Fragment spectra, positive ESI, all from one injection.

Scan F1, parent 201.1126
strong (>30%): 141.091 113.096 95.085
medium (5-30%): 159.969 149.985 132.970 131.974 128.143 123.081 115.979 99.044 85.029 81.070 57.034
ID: Ion formula probably C10H17O4+. Retention 3.3 min.
Assigned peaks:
- m/z 141.091 C8H13O2+ (C2H4O2 lost)
- m/z 123.081 C8H11O+ (C2H6O3 lost)
- m/z 113.096 C7H13O+ (C3H4O3 lost)
- m/z 99.044 C5H7O2+ (C5H10O2 lost)
- m/z 95.085 C7H11+ (C3H6O4 lost)
- m/z 85.029 C4H5O2+ (C6H12O2 lost)
- m/z 81.070 C6H9+ (C4H8O4 lost)
- m/z 57.034 C3H5O+ (C7H12O3 lost)

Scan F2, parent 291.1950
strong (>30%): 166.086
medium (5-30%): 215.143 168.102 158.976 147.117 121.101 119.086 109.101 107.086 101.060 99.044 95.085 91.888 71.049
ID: Ion C18H27O3+, likely [M+H]+ of C18H26O3; structure open. Retention 3.4 min.

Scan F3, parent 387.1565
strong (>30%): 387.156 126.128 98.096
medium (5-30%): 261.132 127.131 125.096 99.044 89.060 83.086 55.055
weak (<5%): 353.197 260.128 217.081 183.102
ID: Tentatively mesoridazine, CN1CCCCC1CCN1c2ccccc2Sc2ccc([S+](C)[O-])cc21 (C21H26N2OS2, [M+H]+). Class: Benzothiazines. Retention 3.6 min.
Candidates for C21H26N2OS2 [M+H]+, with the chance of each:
- mesoridazine, CN1CCCCC1CCN1c2ccccc2Sc2ccc([S+](C)[O-])cc21 (0.57)
- CSc1ccc2c(c1)N(CCC1CCCCN1C)c1ccccc1[S+]2[O-] (0.20)
- CSC1C=CC2=C(C1=O)N(CCC1CCCCN1C)c1ccccc1S2 (0.04)
- none of these (0.19)
Assigned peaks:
- m/z 387.156 precursor
- m/z 261.132 C16H21OS+ (C5H6N2S lost)
- m/z 126.128 C8H16N+
- m/z 125.096 C8H13O+
- m/z 98.096 C6H12N+
- m/z 83.086 C6H11+
- m/z 55.055 C4H7+

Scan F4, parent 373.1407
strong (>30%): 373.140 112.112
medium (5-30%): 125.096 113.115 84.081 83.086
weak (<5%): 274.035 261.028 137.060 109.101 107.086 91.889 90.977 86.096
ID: Ion C20H25N2OS2+, likely [M+H]+ of C20H24N2OS2; structure open. Class: Benzothiazines. Retention 3.7 min.
Assigned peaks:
- m/z 373.140 precursor
- m/z 274.035 C14H12NOS2+ (C6H13N lost)
- m/z 125.096 C8H13O+
- m/z 112.112 C7H14N+
- m/z 84.081 C5H10N+
- m/z 83.086 C6H11+

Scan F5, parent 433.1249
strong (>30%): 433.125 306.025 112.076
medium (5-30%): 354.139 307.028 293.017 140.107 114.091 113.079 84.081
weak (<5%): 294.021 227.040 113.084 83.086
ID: Tentatively CN1C(=O)CCCC1CCN1c2ccccc2S(=O)c2ccc(S(C)(=O)=O)cc21 or a related isomer (C21H24N2O4S2, [M+H]+). Class: Benzothiazines. Retention 3.7 min.
Candidates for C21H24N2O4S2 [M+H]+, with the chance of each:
- CN1C(=O)CCCC1CCN1c2ccccc2S(=O)c2ccc(S(C)(=O)=O)cc21 (0.07)
- CN1C(=O)CCCC1CCN1c2ccc(O)cc2Sc2ccc(S(C)(=O)=O)cc21 (in silico) (0.05)
- none of these (0.88)
Assigned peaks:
- m/z 433.125 precursor
- m/z 306.025 C14H12NO3S2+ (C7H13NO lost)
- m/z 293.017 C13H11NO3S2+•
- m/z 140.107 C8H14NO+
- m/z 114.091 C6H12NO+
- m/z 112.076 C6H10NO+
- m/z 84.081 C5H10N+

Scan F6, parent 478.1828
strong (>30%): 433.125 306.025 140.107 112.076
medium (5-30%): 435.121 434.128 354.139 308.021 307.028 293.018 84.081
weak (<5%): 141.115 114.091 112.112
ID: Losses from the precursor: C2H7N to 433.125. Fragments with one fitting formula: 140.107 C8H14NO+, 112.076 C6H10NO+, 84.081 C5H10N+. No confident formula. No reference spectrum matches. Retention 3.7 min.

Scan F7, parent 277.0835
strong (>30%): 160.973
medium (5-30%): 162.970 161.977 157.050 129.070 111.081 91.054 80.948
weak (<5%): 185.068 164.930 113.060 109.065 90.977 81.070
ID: Fragments with one fitting formula: 157.050 C7H9O4+, 129.070 C10H9+, 111.081 C7H11O+, 91.054 C7H7+. No confident formula. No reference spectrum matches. Retention 3.8 min.

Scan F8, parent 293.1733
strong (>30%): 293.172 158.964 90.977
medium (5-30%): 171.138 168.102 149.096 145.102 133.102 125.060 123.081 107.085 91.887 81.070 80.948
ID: Ion formula probably C15H26NaO4+. This ion alone may not settle the call. Some main peaks are unassigned, so the spectrum may be mixed. Retention 4.0 min.

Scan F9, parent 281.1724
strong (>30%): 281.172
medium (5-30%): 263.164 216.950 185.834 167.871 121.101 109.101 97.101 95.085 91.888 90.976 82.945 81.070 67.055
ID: Ion formula probably C14H26NaO4+. This ion alone may not settle the call. Retention 4.3 min.

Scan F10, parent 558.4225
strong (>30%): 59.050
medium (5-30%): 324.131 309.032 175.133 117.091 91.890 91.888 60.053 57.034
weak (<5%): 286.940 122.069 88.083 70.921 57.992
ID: Fragments with one fitting formula: 117.091 C6H13O2+, 59.050 C3H7O+, 57.034 C3H5O+. No confident formula. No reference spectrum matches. Retention 4.3 min.

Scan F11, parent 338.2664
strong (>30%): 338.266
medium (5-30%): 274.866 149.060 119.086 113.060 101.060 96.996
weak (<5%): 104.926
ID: The ion is C18H37NNaO3+. This ion alone may not settle the call. Retention 4.3 min.

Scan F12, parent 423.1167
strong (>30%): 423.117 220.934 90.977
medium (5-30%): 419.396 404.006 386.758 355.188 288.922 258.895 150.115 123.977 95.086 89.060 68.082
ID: The ion is C21H24N2NaO2S2+. This ion alone may not settle the call. Some main peaks are unassigned, so the spectrum may be mixed. Retention 4.5 min.

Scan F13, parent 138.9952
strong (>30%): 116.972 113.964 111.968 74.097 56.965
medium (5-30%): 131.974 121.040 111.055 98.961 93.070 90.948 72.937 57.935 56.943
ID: Reads as inorganic or metal-containing ion. Retention 5.1 min.

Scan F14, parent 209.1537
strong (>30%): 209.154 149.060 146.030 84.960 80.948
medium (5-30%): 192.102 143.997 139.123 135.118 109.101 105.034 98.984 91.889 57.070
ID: Ion formula probably C13H21O2+. This scan alone may not settle the call. Some main peaks are unassigned, so the spectrum may be mixed. Retention 5.4 min.

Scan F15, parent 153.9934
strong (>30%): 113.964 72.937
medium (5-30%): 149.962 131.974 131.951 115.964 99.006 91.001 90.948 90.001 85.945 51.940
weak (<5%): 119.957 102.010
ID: Reads as inorganic or metal-containing ion. Retention 8.4 min.

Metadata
Species: Homo sapiens
Instrument: Q Exactive
Sample: material: stool; clinical group: schizophrenia; method: positive mode, Q Exactive
Dataset: Schizophrenia and aging study
Repository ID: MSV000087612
